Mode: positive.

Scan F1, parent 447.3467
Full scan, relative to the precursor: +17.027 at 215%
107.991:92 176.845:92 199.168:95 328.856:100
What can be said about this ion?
Ion formula probably C28H47O4+. Some main peaks are unassigned, so the spectrum may be mixed. tR 1471 s. Energy setting: 21.

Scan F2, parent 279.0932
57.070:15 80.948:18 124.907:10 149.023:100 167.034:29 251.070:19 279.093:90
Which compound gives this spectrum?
Ion formula probably C18H16OP+. This spectrum alone may not be enough to confirm it. Some main peaks are unassigned, so the spectrum may be mixed. The spectrum may be mixed. tR 1470 s. Energy setting: 21.

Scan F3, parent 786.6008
184.073:91[C5H15NO4P+] 203.085:100[C16H11+] 616.748:21 786.604:41[C44H85NO8P+ (precursor)]
Best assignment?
Ion formula probably C44H85NO8P+. Likely class: Glycerophospholipids. Confidence 0.84. tR 1472 s. Energy setting: 21.

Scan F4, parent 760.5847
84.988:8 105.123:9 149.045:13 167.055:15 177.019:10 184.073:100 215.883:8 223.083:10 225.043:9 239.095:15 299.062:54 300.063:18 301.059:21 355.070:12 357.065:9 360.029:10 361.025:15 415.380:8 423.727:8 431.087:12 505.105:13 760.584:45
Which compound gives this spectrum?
C42H83NO8P+; most likely C42H82NO8P as [M+H]+. No structure assigned. The spectrum may be mixed. tR 1475 s. Energy setting: 21.

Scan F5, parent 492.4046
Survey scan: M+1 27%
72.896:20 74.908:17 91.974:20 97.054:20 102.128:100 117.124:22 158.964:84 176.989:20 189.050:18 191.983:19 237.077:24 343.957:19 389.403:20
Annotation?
Ion formula probably C30H54NO4+. A better scan would help confirm this. Some main peaks are unassigned, so the spectrum may be mixed. tR 1473 s. Energy setting: 21.

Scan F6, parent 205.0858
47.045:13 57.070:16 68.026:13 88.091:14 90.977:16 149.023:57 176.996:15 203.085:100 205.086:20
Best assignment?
Ion formula probably C12H13O3+. tR 1470 s. Energy setting: 21.

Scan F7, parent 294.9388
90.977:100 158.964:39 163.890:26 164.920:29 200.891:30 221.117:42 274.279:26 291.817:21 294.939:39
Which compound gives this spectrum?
Reads as inorganic or metal-containing ion. Confidence 0.65. tR 1470 s. Energy setting: 21.

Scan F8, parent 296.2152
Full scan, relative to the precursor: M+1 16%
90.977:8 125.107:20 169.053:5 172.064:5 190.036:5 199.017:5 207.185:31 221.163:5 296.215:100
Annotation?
Tentative formulas, best first: C16H30N3S+ (score 0.15, explains 42%). tR 1473 s. Energy setting: 21.

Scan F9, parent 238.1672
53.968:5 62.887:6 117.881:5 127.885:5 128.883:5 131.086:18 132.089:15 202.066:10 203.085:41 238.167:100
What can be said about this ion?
Ion formula probably C18H21+. The selected precursor is its M+1 isotope peak. tR 1470 s. Energy setting: 21.

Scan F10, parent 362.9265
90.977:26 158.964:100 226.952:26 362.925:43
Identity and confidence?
Probably not a sample metabolite as such: salt cluster ion, C5H5O10Na6+. Confidence 0.97. tR 1470 s. Energy setting: 21.

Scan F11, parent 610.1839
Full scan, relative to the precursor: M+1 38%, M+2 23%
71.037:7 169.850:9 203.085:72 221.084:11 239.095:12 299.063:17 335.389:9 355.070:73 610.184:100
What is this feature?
Reads as siloxane background ion. Confidence 0.95. tR 1470 s. Energy setting: 21.

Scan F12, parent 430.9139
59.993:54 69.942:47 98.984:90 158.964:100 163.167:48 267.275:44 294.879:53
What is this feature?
Reads as inorganic or metal-containing ion. Confidence 0.65. tR 1471 s. Energy setting: 21.

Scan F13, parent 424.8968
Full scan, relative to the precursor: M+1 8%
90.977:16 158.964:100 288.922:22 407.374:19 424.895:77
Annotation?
Reads as inorganic or metal-containing ion. Confidence 0.65. tR 1470 s. Energy setting: 21.

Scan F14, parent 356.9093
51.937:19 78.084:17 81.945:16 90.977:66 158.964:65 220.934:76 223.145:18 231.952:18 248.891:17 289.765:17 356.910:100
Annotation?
Reads as inorganic or metal-containing ion. Confidence 0.80. tR 1474 s. Energy setting: 21.

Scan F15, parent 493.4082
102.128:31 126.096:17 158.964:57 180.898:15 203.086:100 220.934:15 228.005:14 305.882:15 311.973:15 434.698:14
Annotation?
Ion formula probably C30H54NO4+. The selected precursor is its M+1 isotope peak. The spectrum may be mixed. tR 1473 s. Energy setting: 21.

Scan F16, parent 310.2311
100.008:12 198.019:15 207.185:39[C13H23N2+] 310.232:100[C17H32N3S+ (precursor)]
Identity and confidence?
[M+H]+ of C17H31N3S; best candidate, uncertain: N,N'-dicyclohexylthiomorpholine-4-carboximidamide, C1CCC(N=C(NC2CCCCC2)N2CCSCC2)CC1. A better scan would help confirm this. Confidence 0.52. The spectrum may be mixed. tR 1472 s. Energy setting: 21.
Structure candidates for C17H31N3S [M+H]+, most likely first: N,N'-dicyclohexylthiomorpholine-4-carboximidamide, C1CCC(N=C(NC2CCCCC2)N2CCSCC2)CC1, p=0.52 | other, p=0.48

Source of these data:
Organism or sample type: Homo sapiens; human cytomegalovirus
Mass spectrometer: Thermo Orbitrap Exploris 240
This injection: method: positive mode, reversed phase C18; dose: 100 ug/mL; material: cultured primary fibroblast cells; time: 72 hours post infection; strain: primary human foreskin fibroblasts (HFF); treatment: HCMV infection with phosphonoacetic acid
Project: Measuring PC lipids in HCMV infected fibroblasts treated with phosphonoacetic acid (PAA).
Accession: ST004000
